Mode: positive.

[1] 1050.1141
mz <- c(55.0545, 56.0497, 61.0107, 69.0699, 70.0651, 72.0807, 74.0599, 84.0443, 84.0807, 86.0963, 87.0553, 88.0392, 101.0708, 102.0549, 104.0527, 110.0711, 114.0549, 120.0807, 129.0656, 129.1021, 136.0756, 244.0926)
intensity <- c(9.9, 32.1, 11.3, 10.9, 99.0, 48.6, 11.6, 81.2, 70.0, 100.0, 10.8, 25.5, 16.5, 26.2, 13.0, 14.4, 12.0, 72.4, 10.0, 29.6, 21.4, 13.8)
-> Small ions: 136.0756 C8H10NO+, 129.1021 C6H13N2O+, 129.0656 C5H9N2O2+, 120.0807 C8H10N+, 114.0549 C5H8NO2+, 110.0711 C5H8N3+, 102.0549 C4H8NO2+, 101.0708 C4H9N2O+, 88.0392 C3H6NO2+, 87.0553 C3H7N2O+, 86.0963 C5H12N+, 84.0807 C5H10N+, 84.0443 C4H6NO+, 74.0599 C3H8NO+, 72.0807 C4H10N+, 70.0651 C4H8N+, 69.0699 C5H9+, 56.0497 C3H6N+, 55.0545 C4H7+. Often a marker: 136.0756 (tyrosine immonium), 120.0807 (phenylalanine immonium), 86.0963 (leucine or isoleucine immonium); isomers are possible. Retention time: 5.1 min.

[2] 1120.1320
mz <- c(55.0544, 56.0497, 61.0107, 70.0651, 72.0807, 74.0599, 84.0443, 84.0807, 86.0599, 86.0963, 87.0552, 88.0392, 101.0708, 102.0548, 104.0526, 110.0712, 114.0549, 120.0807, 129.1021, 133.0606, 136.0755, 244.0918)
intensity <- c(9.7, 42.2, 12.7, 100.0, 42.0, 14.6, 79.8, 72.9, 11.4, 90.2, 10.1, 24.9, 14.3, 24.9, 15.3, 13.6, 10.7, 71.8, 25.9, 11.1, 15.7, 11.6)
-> Small ions: 136.0755 C8H10NO+, 129.1021 C6H13N2O+, 120.0807 C8H10N+, 114.0549 C5H8NO2+, 110.0712 C5H8N3+, 102.0548 C4H8NO2+, 101.0708 C4H9N2O+, 88.0392 C3H6NO2+, 87.0552 C3H7N2O+, 86.0963 C5H12N+, 86.0599 C4H8NO+, 84.0807 C5H10N+, 84.0443 C4H6NO+, 74.0599 C3H8NO+, 72.0807 C4H10N+, 70.0651 C4H8N+, 56.0497 C3H6N+, 55.0544 C4H7+. Often a marker: 136.0755 (tyrosine immonium), 120.0807 (phenylalanine immonium), 86.0963 (leucine or isoleucine immonium); isomers are possible. Retention time: 5.1 min.

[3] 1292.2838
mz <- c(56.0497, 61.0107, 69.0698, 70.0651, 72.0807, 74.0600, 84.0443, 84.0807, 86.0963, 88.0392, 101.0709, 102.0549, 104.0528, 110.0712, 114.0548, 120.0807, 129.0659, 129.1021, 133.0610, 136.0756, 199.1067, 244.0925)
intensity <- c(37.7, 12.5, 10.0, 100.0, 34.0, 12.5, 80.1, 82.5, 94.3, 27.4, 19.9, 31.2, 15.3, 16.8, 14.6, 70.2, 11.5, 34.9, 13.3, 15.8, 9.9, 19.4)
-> Small ions: 136.0756 C8H10NO+, 129.1021 C6H13N2O+, 129.0659 C5H9N2O2+, 120.0807 C8H10N+, 114.0548 C5H8NO2+, 110.0712 C5H8N3+, 102.0549 C4H8NO2+, 101.0709 C4H9N2O+, 88.0392 C3H6NO2+, 86.0963 C5H12N+, 84.0807 C5H10N+, 84.0443 C4H6NO+, 74.0600 C3H8NO+, 72.0807 C4H10N+, 70.0651 C4H8N+, 69.0698 C5H9+, 56.0497 C3H6N+. Often a marker: 136.0756 (tyrosine immonium), 120.0807 (phenylalanine immonium), 110.0712 (histidine immonium); isomers are possible. Retention time: 5.2 min.

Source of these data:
Sample origin: Mus musculus
MS platform: Q Exactive
Sample: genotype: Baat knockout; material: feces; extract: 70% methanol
Title: BAAT knockout mouse metabolome
MassIVE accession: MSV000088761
